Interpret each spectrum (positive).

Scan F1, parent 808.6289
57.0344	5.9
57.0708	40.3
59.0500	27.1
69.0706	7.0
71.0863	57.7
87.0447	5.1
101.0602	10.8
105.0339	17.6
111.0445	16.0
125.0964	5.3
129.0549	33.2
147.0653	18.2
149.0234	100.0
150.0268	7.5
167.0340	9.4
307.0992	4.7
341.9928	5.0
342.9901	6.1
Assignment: Low-mass fragments fit 87.0447 C4H7O2+, 71.0863 C5H11+, 69.0706 C5H9+, 59.0500 C3H7O+, 57.0708 C4H9+, 57.0344 C3H5O+. Elutes at 2547 s.

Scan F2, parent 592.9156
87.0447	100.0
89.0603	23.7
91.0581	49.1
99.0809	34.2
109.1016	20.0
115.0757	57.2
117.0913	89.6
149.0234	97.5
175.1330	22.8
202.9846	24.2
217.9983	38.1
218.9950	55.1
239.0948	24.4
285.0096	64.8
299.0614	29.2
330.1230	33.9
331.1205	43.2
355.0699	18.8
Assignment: Low-mass fragments fit 89.0603 C4H9O2+, 87.0447 C4H7O2+. Often a marker: 89.0603 (polyethylene glycol unit); isomers are possible. Elutes at 2562 s.

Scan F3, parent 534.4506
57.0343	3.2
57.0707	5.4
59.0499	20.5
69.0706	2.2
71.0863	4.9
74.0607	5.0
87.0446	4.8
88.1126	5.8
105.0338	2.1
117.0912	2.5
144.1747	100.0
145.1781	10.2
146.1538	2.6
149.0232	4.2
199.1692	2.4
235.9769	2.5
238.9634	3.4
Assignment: Best ion formula, uncertain: C33H60NO4+. Confidence 0.53. Elutes at 2556 s.
Peak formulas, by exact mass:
- 57.0707: C4H9+
- 59.0499: C3H7O+
- 71.0863: C5H11+
- 74.0607: C3H8NO+
- 87.0446: C4H7O2+
- 88.1126: C5H14N+
- 144.1747: C9H22N+

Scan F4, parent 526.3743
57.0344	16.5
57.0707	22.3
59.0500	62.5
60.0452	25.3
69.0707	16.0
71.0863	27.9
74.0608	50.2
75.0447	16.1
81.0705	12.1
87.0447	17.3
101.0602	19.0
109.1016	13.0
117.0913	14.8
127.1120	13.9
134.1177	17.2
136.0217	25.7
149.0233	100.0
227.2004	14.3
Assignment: Low-mass fragments fit 134.1177 C6H16NO2+, 87.0447 C4H7O2+, 81.0705 C6H9+, 75.0447 C3H7O2+, 74.0608 C3H8NO+, 71.0863 C5H11+, 69.0707 C5H9+, 60.0452 C2H6NO+, 59.0500 C3H7O+, 57.0707 C4H9+, 57.0344 C3H5O+. Elutes at 2548 s.

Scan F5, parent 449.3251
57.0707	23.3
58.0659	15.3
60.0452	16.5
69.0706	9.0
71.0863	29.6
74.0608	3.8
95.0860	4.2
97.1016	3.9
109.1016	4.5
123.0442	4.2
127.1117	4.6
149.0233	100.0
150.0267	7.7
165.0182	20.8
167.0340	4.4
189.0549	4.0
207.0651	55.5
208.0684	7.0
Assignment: Likely formula C27H44O5 ([M+H]+, ion C27H45O5+). Confidence 0.86. Elutes at 2544 s.
Peak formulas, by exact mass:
- 57.0707: C4H9+
- 69.0706: C5H9+
- 71.0863: C5H11+
- 95.0860: C7H11+
- 109.1016: C8H13+
- 123.0442: C7H7O2+
- 127.1117: C8H15O+
- 165.0182: C8H5O4+
- 167.0340: C8H7O4+
- 189.0549: C11H9O3+
- 207.0651: C11H11O4+

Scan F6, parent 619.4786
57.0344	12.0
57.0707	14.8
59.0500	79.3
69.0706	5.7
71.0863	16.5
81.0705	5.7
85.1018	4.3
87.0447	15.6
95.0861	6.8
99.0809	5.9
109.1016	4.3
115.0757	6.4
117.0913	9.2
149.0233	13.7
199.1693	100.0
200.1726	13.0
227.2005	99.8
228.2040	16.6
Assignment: Low-mass fragments fit 87.0447 C4H7O2+, 81.0705 C6H9+, 71.0863 C5H11+, 69.0706 C5H9+, 59.0500 C3H7O+, 57.0707 C4H9+, 57.0344 C3H5O+. Formula candidates: C34H67O9+ 0.28. Elutes at 2562 s.

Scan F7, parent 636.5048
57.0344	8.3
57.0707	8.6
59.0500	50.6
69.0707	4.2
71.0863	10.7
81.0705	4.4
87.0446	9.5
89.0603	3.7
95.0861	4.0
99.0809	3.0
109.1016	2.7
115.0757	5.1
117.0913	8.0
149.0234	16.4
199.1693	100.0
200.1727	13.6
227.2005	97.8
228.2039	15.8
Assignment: Low-mass fragments fit 87.0446 C4H7O2+, 71.0863 C5H11+, 59.0500 C3H7O+, 57.0707 C4H9+, 57.0344 C3H5O+. Formula candidates: C34H70NO9+ 0.26. Elutes at 2561 s.

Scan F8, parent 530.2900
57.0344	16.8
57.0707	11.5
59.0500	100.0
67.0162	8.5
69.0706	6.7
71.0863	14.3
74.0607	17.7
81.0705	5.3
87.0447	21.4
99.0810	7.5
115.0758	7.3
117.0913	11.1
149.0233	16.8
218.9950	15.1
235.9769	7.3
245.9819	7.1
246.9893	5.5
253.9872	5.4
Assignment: Low-mass fragments fit 87.0447 C4H7O2+, 74.0607 C3H8NO+, 71.0863 C5H11+, 69.0706 C5H9+, 59.0500 C3H7O+, 57.0707 C4H9+, 57.0344 C3H5O+. Elutes at 2558 s.

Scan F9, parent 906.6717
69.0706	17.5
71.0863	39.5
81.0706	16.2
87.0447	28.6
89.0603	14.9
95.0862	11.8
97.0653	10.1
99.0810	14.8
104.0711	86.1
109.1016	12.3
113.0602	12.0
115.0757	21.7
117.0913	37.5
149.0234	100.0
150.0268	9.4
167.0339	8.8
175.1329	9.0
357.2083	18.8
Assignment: Low-mass fragments fit 104.0711 C4H10NO2+, 89.0603 C4H9O2+, 87.0447 C4H7O2+, 81.0706 C6H9+, 71.0863 C5H11+, 69.0706 C5H9+. Elutes at 2554 s.

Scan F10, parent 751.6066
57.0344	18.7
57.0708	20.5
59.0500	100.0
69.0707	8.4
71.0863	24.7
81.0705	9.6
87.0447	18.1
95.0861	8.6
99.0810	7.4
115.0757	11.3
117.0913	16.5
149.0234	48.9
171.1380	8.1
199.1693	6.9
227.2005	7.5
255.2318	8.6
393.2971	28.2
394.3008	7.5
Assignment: Low-mass fragments fit 87.0447 C4H7O2+, 81.0705 C6H9+, 71.0863 C5H11+, 69.0707 C5H9+, 59.0500 C3H7O+, 57.0708 C4H9+, 57.0344 C3H5O+. Elutes at 2550 s.

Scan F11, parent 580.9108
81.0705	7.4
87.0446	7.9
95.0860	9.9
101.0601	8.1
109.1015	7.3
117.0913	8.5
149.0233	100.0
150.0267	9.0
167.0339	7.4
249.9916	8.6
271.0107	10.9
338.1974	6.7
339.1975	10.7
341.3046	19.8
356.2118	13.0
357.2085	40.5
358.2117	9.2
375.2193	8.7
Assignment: Low-mass fragments fit 87.0446 C4H7O2+, 81.0705 C6H9+. Elutes at 2554 s.

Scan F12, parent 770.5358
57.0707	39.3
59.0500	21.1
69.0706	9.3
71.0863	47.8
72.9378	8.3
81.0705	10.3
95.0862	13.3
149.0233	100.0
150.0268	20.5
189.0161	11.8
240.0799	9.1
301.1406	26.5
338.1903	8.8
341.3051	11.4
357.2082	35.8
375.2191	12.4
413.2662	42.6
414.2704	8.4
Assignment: Low-mass fragments fit 81.0705 C6H9+, 71.0863 C5H11+, 69.0706 C5H9+, 59.0500 C3H7O+, 57.0707 C4H9+. Elutes at 2555 s.

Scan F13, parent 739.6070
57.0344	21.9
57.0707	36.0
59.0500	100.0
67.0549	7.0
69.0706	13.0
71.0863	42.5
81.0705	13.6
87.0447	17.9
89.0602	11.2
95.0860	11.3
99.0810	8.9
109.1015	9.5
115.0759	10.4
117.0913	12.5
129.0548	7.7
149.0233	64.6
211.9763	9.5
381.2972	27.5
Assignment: Best ion formula, uncertain: C42H84NaO8+. This ion alone may not settle the call. Confidence 0.52. Elutes at 2559 s.
Peak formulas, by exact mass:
- 57.0344: C3H5O+
- 57.0707: C4H9+
- 59.0500: C3H7O+
- 67.0549: C5H7+
- 69.0706: C5H9+
- 71.0863: C5H11+
- 81.0705: C6H9+
- 87.0447: C4H7O2+
- 95.0860: C7H11+
- 99.0810: C6H11O+
- 109.1015: C8H13+
- 115.0759: C6H11O2+
- 117.0913: C6H13O2+
- 129.0548: C6H9O3+
- 381.2972: C21H42NaO4+

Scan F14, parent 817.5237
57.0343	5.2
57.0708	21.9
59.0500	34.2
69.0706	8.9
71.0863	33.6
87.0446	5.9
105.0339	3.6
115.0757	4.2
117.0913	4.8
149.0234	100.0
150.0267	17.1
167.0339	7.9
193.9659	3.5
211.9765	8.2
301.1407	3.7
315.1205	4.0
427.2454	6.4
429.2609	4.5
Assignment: Low-mass fragments fit 87.0446 C4H7O2+, 71.0863 C5H11+, 69.0706 C5H9+, 59.0500 C3H7O+, 57.0708 C4H9+, 57.0343 C3H5O+. Elutes at 2547 s.

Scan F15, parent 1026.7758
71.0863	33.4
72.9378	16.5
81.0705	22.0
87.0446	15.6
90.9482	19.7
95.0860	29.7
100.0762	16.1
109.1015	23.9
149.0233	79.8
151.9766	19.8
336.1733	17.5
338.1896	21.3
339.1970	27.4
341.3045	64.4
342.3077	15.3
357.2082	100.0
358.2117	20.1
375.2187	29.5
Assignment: Low-mass fragments fit 87.0446 C4H7O2+, 81.0705 C6H9+, 71.0863 C5H11+. Elutes at 2556 s.

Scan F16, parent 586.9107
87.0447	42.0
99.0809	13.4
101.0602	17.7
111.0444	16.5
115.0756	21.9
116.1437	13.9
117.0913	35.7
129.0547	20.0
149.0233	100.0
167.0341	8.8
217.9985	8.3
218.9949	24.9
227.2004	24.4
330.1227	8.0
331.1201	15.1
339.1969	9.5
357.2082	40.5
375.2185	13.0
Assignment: Low-mass fragments fit 116.1437 C7H18N+, 87.0447 C4H7O2+. Elutes at 2551 s.

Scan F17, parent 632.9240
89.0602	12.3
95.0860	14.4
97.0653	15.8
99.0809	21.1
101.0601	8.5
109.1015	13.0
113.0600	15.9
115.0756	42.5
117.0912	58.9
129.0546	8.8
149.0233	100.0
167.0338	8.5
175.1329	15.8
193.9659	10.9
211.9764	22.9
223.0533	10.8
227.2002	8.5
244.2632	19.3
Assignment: Low-mass fragments fit 89.0602 C4H9O2+. Elutes at 2553 s.

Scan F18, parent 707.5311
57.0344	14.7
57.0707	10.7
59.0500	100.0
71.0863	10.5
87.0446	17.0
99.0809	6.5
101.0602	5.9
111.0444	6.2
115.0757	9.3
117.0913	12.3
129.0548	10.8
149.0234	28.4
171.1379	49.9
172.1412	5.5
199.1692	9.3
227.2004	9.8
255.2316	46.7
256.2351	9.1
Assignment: Low-mass fragments fit 87.0446 C4H7O2+, 71.0863 C5H11+, 59.0500 C3H7O+, 57.0707 C4H9+, 57.0344 C3H5O+. Formula candidates: C38H75O11+ 0.16. Elutes at 2555 s.

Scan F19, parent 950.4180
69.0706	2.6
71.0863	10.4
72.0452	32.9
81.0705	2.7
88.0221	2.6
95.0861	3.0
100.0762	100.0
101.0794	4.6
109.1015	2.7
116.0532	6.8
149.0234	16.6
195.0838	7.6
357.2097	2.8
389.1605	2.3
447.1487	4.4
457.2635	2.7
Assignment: Low-mass fragments fit 72.0452 C3H6NO+, 71.0863 C5H11+. Elutes at 2547 s.

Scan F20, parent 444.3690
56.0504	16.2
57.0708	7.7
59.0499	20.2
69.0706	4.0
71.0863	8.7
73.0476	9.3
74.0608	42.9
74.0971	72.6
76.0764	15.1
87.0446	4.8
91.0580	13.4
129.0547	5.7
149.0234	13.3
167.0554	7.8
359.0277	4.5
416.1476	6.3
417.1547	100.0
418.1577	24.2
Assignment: Low-mass fragments fit 76.0764 C3H10NO+, 74.0971 C4H12N+, 74.0608 C3H8NO+, 71.0863 C5H11+, 59.0499 C3H7O+, 57.0708 C4H9+, 56.0504 C3H6N+. Elutes at 2545 s.

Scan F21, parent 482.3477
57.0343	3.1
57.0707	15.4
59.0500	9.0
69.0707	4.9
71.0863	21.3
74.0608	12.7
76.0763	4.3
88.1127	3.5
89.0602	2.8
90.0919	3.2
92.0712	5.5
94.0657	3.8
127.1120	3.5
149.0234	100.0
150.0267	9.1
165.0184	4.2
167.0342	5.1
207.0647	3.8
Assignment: Low-mass fragments fit 92.0712 C3H10NO2+, 74.0608 C3H8NO+, 71.0863 C5H11+, 59.0500 C3H7O+, 57.0707 C4H9+. Elutes at 2547 s.

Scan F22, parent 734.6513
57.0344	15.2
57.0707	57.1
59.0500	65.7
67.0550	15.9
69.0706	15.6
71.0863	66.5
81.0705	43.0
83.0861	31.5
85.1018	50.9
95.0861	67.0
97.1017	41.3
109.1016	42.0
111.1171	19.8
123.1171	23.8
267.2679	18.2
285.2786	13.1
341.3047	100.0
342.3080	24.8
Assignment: Low-mass fragments fit 111.1171 C8H15+, 97.1017 C7H13+, 85.1018 C6H13+, 83.0861 C6H11+, 81.0705 C6H9+, 71.0863 C5H11+, 69.0706 C5H9+, 67.0550 C5H7+, 59.0500 C3H7O+, 57.0707 C4H9+, 57.0344 C3H5O+. Formula candidates: C42H88NO8+ 0.21. Elutes at 2561 s.

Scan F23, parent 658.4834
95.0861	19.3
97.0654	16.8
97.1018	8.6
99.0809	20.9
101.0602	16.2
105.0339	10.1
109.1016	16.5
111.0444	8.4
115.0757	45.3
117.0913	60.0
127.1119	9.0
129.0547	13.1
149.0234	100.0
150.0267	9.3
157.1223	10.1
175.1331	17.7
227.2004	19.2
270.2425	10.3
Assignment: Low-mass fragments fit 97.1018 C7H13+. Formula candidates: C43H64NO4+ 0.20. Elutes at 2545 s.

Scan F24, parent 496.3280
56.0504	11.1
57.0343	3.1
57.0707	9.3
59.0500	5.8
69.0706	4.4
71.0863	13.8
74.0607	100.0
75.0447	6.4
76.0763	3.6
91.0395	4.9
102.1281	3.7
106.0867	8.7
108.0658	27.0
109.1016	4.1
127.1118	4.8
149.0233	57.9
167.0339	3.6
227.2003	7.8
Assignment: Low-mass fragments fit 108.0658 C3H10NO3+, 106.0867 C4H12NO2+, 75.0447 C3H7O2+, 74.0607 C3H8NO+, 71.0863 C5H11+, 59.0500 C3H7O+, 57.0707 C4H9+, 56.0504 C3H6N+. Elutes at 2547 s.

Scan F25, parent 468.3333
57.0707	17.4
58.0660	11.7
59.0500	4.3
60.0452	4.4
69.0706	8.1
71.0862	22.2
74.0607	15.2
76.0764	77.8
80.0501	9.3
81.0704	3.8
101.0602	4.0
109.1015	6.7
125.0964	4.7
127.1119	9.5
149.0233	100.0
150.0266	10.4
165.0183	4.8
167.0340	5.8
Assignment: Low-mass fragments fit 80.0501 C5H6N+, 76.0764 C3H10NO+, 74.0607 C3H8NO+, 71.0862 C5H11+, 69.0706 C5H9+, 58.0660 C3H8N+, 57.0707 C4H9+. Elutes at 2550 s.

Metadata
Species: Theonella swinhoei
Acquired on: Q Exactive
Sample metadata: strain: yellow chemotype
Study: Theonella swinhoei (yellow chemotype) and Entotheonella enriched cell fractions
